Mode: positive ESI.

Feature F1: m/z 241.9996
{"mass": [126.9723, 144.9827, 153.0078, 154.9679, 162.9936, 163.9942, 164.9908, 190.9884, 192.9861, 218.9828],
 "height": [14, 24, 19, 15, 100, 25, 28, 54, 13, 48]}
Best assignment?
Likely inorganic or metal-containing ion. RT = 13 s

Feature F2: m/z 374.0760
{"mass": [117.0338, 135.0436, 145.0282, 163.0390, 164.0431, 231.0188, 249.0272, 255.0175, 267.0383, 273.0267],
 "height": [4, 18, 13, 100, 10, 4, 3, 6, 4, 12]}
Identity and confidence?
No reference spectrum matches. No confident formula. RT = 126 s

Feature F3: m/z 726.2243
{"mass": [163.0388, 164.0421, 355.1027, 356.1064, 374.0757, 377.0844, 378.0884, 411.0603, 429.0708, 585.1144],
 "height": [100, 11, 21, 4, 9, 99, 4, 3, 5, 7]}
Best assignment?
Tentatively Chlorogenic Acid, O=C(C=Cc1ccc(O)c(O)c1)OC1CC(O)(C(=O)O)CC(O)C1O (C16H18O9, [2M+NH4]+). Another ion of the same compound would help confirm this. RT = 131 s.
Annotated peaks: 163.0388 = C9H7O3+; 355.1027 = C16H19O9+; 429.0708 = C10H21O18+

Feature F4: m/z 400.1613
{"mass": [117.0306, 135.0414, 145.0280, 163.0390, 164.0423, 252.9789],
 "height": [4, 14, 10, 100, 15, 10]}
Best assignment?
Ion C18H26NO9+, likely [M+NH4]+ of C18H22O9; structure open. RT = 132 s.
Structure candidates for C18H22O9 [M+NH4]+, most likely first: 0.11 Ethyl chlorogenate, CCOC(=O)C1(O)CC(O)C(O)C(OC(=O)C=Cc2ccc(O)c(O)c2)C1; 0.04 CC1(C)OCC(C(CC(O)C(=O)O)OC(=O)C=Cc2ccc(O)c(O)c2)O1; 0.04 Ethyl 4-O-caffeoylquinate, CCOC(=O)C1(O)CC(O)C(OC(=O)C=Cc2ccc(O)c(O)c2)C(O)C1; 0.81 not listed
Annotated peaks: 145.0280 = C9H5O2+; 163.0390 = C9H7O3+

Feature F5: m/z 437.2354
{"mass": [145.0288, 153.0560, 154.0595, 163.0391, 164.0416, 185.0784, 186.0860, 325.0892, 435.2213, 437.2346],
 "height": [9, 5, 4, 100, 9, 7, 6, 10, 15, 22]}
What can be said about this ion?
[M+Na]+ of C18H38O10, probably Nonaethylene glycol, OCCOCCOCCOCCOCCOCCOCCOCCOCCO. Likely class: Organooxygen compounds. Another ion of the same compound would help confirm this. RT = 213 s.
Annotated peaks: 145.0288 = C9H5O2+; 163.0391 = C9H7O3+; 185.0784 = C7H14NaO4+; 437.2346 = C18H38NaO10+ precursor

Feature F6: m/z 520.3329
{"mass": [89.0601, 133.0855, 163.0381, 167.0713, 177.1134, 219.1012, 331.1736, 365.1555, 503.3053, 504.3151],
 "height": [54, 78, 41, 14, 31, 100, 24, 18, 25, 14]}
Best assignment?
[M+NH4]+ of C22H46O12, probably undecaethylene glycol, OCCOCCOCCOCCOCCOCCOCCOCCOCCOCCOCCO. Likely class: Organooxygen compounds. This scan alone may not settle the call. RT = 224 s.
Structure candidates for C22H46O12 [M+NH4]+, most likely first: 0.90 undecaethylene glycol, OCCOCCOCCOCCOCCOCCOCCOCCOCCOCCOCCO; 0.10 not listed
Annotated peaks: 89.0601 = C4H9O2+; 133.0855 = C6H13O3+; 163.0381 = C9H7O3+; 167.0713 = C9H11O3+; 219.1012 = C13H15O3+; 503.3053 = C22H47O12+ (loss of NH3)

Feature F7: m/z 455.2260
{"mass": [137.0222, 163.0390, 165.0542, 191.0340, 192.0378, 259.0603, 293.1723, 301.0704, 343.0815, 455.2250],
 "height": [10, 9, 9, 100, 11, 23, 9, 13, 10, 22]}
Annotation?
Ion C21H36NaO9+, likely [M+Na]+ of C21H36O9; structure open. This scan alone may not settle the call. RT = 257 s.
Annotated peaks: 163.0390 = C9H7O3+; 165.0542 = C9H9O3+; 191.0340 = C10H7O4+; 293.1723 = C15H26NaO4+; 455.2250 = C21H36NaO9+ precursor

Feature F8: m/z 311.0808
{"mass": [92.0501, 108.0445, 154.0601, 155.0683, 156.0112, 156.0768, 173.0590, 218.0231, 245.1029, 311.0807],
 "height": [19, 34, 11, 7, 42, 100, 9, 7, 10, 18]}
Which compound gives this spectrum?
[M+H]+ of C12H14N4O4S, probably Sulfadimethoxine, COc1cc(NS(=O)(=O)c2ccc(N)cc2)nc(OC)n1. Likely class: Benzene and substituted derivatives. RT = 263 s.
Structure candidates for C12H14N4O4S [M+H]+, most likely first: 0.79 Sulfadimethoxine, COc1cc(NS(=O)(=O)c2ccc(N)cc2)nc(OC)n1; 0.09 sulphamoprine, COc1cc(OC)nc(NS(=O)(=O)c2ccc(N)cc2)n1; 0.05 Sulfadoxine, COc1ncnc(NS(=O)(=O)c2ccc(N)cc2)c1OC; 0.07 not listed
Annotated peaks: 92.0501 = C6H6N+; 108.0445 = C6H6NO+; 156.0112 = C6H6NO2S+; 156.0768 = C6H10N3O2+; 218.0231 = C6H8N3O4S+ (loss of C6H7N); 245.1029 = C12H13N4O2+ (loss of H2O2S); 311.0807 = C12H15N4O4S+ precursor

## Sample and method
Source given for the study: food metagenome
Acquired on: maXis
Preparation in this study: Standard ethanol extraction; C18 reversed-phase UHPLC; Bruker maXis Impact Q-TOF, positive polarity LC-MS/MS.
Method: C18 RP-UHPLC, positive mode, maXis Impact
Material: barlett pear
Extract: ethanol
Treatment: raw
Project: GFOP - Food - Plate12 fruit vegetable
Repository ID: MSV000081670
